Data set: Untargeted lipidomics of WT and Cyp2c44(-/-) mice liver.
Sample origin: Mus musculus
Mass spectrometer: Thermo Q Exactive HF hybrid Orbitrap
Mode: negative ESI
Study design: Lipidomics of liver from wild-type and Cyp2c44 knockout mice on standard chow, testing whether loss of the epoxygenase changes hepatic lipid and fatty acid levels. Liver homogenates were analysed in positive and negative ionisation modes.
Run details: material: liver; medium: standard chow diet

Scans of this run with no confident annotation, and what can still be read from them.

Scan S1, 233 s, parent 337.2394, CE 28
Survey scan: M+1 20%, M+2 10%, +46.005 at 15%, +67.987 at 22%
59.0141:10%[C2H3O2-]  73.0290:11%[C3H5O2-]  94.1283:12%  100.0805:8%  145.0504:13%[C6H9O4-]  233.7764:9%  300.9669:13%  319.2278:36%[C20H31O3- (H2O lost)]  321.3045:10%  337.2387:100%[precursor]
Annotation?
Tentatively the lipid FA 20:3;O2 (C20H34O4, [M-H]-). Confidence 0.57.

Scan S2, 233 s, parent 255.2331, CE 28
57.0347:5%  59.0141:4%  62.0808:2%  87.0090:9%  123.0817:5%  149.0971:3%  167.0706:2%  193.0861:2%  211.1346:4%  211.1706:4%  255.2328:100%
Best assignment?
Composition C16H31O2-; not identified further. Possibly formed in the source. The spectrum may be mixed.

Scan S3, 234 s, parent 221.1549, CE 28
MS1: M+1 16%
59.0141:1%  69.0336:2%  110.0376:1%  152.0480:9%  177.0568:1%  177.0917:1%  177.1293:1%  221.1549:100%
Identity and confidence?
Best ion formula, uncertain: C14H21O2-. This scan alone may not settle the call.

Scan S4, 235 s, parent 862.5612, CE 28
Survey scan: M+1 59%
78.9584:2%  171.1030:21%[C9H15O3-]  229.1953:2%  242.0804:3%  277.2178:35%[C18H29O2-]  278.2209:2%  283.2439:8%[C21H31-]  295.2286:100%[C18H31O3-]  296.2313:7%  300.9554:2%  327.2333:18%[C22H31O2-]  552.3104:47%[C29H47NO7P-]  553.3128:6%  862.5617:9%[precursor]
Best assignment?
Probably PC 40:7;O2, C48H82NO10P, as [M-H]-. Confidence 0.89.

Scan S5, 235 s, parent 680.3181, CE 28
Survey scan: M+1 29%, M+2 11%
61.9882:1%  68.9949:9%[CH2NaO2-]  112.9860:100%[C2H2NaO4-]  113.0244:1%  113.9889:1%  300.9724:5%[C8H7NaO9P-]  327.2339:1%
Identity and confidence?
Best ion formula, uncertain: C32H52NNaO11P-. This ion alone may not settle the call. Confidence 0.52.

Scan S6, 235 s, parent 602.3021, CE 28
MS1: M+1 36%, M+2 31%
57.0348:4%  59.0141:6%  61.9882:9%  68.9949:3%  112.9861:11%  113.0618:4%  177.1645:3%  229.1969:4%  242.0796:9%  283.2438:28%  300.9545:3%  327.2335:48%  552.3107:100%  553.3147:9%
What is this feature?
Best ion formula, uncertain: C30H50ClNO7P-.

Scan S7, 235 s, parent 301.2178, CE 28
57.0348:7%[C3H5O-]  59.0141:14%[C2H3O2-]  73.0292:3%[C3H5O2-]  87.0092:15%  97.0661:3%[C6H9O-]  99.0455:4%[C5H7O2-]  143.0724:3%  185.0831:4%  203.1815:15%[C15H23- (C5H6O2 lost)]  241.1078:4%  255.2352:10%  257.2278:53%[C19H29- (CO2 lost)]  258.2305:4%  301.2190:100%[precursor]
Identity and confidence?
Probably FA 20:5, C20H30O2, as [M-H]-. Confidence 0.83. The spectrum may be mixed.

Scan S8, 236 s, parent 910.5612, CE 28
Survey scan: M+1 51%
69.0338:5%[C4H5O-]  121.1027:9%[C9H13-]  193.1239:16%[C12H17O2-]  212.9557:11%  221.1185:4%[C13H17O3-]  281.2282:12%[C21H29-]  300.9643:6%  325.2180:5%[C22H29O2-]  327.2337:9%[C22H31O2-]  343.2284:100%[C22H31O3-]  343.2764:5%  344.2317:8%  552.3101:26%[C29H47NO7P-]  910.5617:9%[precursor]
Best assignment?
Tentatively the lipid PE 46:11 (C51H80NO8P, [M+HCOO]-). Confidence 0.58.
